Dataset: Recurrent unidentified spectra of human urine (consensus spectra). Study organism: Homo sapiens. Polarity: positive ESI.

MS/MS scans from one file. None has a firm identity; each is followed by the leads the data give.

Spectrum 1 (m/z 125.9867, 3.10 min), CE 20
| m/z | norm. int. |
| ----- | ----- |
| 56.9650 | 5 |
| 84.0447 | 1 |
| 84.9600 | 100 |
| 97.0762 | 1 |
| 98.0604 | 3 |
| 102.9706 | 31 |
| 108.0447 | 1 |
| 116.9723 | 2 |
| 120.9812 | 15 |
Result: Probably not a sample metabolite as such: calcium adduct ion, CaC3H4NO2+.

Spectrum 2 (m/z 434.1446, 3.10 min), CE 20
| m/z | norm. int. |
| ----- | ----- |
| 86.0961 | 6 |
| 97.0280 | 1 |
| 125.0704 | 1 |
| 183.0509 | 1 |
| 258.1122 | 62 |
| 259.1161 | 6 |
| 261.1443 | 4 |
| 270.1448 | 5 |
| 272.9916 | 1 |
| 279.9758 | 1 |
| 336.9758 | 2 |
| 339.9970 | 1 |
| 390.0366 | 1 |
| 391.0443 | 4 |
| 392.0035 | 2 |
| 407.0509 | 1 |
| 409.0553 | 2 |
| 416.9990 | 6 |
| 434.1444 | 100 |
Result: Losses from the precursor: C6H8O6 to 258.1122. Small ions: 86.0961 C5H12N+.

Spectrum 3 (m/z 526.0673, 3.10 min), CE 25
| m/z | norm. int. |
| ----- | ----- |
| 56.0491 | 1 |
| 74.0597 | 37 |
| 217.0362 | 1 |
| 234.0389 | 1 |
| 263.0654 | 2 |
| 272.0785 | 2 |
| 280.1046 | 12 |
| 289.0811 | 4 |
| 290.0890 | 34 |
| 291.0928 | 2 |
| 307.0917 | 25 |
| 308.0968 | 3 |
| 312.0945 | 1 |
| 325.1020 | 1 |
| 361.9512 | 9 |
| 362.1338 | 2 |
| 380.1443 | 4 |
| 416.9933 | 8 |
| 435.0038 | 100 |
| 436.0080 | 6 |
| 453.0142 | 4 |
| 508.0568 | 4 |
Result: Losses from the precursor: C3H9NO2 to 435.0038. Small ions: 74.0597 C3H8NO+.

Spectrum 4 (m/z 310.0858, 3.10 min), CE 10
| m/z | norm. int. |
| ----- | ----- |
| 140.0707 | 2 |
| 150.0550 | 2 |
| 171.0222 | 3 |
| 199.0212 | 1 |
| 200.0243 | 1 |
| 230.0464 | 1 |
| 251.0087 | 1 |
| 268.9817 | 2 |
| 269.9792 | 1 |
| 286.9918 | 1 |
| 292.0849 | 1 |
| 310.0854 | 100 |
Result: Likely formula C13H15N3O4S ([M+H]+, ion C13H16N3O4S+). This scan alone may not settle the call.

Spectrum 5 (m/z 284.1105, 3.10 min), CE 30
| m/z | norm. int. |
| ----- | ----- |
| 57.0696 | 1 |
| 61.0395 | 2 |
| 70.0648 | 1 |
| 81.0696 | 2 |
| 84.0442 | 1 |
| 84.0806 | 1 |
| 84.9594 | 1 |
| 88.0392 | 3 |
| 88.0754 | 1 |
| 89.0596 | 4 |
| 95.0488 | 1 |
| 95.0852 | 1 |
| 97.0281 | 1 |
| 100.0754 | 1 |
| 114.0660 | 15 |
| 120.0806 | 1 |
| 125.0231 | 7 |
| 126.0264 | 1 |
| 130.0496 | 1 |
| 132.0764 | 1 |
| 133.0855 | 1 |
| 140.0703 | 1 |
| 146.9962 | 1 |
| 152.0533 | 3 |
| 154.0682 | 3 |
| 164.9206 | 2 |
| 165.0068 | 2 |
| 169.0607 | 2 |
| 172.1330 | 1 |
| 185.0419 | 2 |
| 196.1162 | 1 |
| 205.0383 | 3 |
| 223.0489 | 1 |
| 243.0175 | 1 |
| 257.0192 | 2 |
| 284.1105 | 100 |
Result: Small ions: 114.0660 C4H8N3O+, 89.0596 C4H9O2+, 88.0392 C3H6NO2+, 84.0806 C5H10N+, 81.0696 C6H9+. Often a marker: 89.0596 (polyethylene glycol unit); isomers are possible.

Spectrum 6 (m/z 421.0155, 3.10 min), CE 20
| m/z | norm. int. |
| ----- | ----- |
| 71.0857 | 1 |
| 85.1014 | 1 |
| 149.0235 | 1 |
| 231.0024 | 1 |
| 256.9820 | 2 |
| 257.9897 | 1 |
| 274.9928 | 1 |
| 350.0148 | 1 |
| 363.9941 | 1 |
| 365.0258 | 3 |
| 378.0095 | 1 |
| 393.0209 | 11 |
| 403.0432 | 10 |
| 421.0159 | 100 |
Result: Losses from the precursor: CO to 393.0209. Small ions: 71.0857 C5H11+.

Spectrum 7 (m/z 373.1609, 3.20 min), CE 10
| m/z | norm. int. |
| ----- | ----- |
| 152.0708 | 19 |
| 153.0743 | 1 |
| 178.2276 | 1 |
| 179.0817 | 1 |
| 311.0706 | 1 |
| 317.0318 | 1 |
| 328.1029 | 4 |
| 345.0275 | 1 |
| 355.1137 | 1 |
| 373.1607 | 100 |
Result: Losses from the precursor: C2H7N to 328.1029. Peaks explained: 328.1029 C14H18NO8+, 152.0708 C8H10NO2+. Ion formula probably C16H25N2O8+.

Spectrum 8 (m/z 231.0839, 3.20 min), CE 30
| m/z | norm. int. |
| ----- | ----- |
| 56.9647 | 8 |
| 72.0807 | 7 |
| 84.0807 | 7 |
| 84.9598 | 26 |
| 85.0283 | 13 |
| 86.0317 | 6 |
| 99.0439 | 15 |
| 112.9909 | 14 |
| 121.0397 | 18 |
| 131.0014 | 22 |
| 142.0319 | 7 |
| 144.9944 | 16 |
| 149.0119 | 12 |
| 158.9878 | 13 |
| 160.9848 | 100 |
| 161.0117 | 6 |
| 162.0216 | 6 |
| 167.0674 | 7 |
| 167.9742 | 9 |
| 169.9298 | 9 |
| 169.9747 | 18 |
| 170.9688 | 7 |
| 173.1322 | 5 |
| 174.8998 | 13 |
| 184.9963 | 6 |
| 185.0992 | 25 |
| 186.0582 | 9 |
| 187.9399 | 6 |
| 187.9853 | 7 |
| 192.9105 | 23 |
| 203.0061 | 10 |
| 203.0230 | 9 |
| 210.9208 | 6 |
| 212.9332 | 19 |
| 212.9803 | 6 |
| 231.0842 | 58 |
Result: Small ions: 84.0807 C5H10N+, 72.0807 C4H10N+.

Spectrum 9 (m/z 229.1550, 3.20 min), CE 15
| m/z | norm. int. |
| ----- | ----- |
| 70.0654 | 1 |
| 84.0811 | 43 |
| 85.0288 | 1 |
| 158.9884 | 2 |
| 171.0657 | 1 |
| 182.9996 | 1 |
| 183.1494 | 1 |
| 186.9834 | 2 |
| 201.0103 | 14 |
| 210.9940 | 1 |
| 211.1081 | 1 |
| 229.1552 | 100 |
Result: Likely formula C11H20N2O3 ([M+H]+, ion C11H21N2O3+).

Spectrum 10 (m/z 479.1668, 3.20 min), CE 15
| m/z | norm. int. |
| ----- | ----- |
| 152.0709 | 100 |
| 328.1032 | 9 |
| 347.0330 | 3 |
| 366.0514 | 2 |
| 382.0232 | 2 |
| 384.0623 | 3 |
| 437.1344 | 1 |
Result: Fragments: 328.1032 C14H18NO8+, 152.0709 C8H10NO2+. Ion formula probably C22H27N2O10+.

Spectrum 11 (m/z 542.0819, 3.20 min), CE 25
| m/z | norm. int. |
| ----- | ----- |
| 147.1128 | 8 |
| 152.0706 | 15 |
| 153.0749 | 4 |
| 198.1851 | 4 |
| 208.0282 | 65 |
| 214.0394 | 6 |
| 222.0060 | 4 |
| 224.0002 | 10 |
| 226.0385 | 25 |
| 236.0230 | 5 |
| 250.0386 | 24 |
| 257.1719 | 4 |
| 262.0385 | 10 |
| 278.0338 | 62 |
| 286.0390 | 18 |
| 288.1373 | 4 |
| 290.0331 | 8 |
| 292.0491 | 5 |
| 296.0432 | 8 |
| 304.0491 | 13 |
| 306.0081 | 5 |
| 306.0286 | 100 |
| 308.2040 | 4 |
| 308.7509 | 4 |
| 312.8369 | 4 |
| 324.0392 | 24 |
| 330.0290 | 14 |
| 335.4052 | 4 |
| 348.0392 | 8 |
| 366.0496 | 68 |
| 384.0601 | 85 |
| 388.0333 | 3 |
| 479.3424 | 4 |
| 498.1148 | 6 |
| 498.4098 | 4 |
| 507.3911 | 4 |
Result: Losses from the precursor: C6H8O6 to 366.0496. Small ions: 152.0706 C8H10NO2+, 147.1128 C6H15N2O2+.

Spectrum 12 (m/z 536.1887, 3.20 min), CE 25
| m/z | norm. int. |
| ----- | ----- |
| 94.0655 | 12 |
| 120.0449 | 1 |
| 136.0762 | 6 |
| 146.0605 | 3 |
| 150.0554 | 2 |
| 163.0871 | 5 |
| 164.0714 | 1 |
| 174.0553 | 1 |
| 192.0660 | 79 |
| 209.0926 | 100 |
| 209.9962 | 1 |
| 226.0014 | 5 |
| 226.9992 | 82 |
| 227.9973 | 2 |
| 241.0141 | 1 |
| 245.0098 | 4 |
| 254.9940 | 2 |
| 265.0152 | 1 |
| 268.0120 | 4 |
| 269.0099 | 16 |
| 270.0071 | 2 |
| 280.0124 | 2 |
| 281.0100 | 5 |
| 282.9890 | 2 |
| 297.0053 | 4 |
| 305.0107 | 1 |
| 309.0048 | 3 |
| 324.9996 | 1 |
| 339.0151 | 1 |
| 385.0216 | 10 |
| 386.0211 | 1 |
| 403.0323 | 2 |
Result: Small ions: 136.0762 C8H10NO+, 94.0655 C6H8N+. Tentative formulas, best first: C25H34N3O6S2+ (93% of fragment height).

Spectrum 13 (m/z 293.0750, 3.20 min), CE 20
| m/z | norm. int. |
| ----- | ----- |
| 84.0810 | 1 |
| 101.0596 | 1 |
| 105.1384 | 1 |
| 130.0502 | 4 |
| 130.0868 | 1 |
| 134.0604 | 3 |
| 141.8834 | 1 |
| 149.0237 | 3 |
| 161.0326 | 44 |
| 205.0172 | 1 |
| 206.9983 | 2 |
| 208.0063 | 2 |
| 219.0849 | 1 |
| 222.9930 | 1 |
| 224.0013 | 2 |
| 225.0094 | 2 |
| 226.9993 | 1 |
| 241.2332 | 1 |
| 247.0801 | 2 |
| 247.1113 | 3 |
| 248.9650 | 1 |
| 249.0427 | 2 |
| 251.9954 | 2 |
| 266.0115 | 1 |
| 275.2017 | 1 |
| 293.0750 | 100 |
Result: Losses from the precursor: C5H8O4 to 161.0326. Small ions: 130.0502 C5H8NO3+.

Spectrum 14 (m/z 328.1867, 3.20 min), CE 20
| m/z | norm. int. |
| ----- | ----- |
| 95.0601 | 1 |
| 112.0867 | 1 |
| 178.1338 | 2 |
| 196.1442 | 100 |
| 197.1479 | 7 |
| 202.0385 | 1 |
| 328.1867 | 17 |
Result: Losses from the precursor: C5H8O4 to 196.1442. Ion formula probably C15H26N3O5+.

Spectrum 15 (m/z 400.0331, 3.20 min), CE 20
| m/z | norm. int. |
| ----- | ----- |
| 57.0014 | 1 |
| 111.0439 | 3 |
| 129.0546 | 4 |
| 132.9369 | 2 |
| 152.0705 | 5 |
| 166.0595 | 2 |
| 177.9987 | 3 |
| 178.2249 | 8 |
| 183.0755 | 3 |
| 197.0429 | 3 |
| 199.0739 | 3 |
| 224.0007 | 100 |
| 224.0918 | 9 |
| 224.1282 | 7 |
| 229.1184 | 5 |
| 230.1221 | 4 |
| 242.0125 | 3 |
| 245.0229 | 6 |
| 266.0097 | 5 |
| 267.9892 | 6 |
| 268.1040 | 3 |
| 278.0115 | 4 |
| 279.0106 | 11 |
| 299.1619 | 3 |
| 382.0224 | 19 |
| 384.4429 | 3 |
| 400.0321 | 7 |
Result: Losses from the precursor: H2O to 382.0224, C6H8O6 to 224.0007.

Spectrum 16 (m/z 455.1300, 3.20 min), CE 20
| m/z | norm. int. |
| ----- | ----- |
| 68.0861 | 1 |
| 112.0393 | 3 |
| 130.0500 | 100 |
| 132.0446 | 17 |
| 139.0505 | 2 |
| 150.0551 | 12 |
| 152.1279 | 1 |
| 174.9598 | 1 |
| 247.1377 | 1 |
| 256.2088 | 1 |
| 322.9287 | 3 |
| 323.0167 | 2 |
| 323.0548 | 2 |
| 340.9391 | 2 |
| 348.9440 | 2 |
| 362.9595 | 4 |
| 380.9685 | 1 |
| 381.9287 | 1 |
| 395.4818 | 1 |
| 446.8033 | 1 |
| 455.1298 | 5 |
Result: Fragments: 132.0446 C8H6NO+, 130.0500 C5H8NO3+. Ion formula probably C19H23N2O11+.
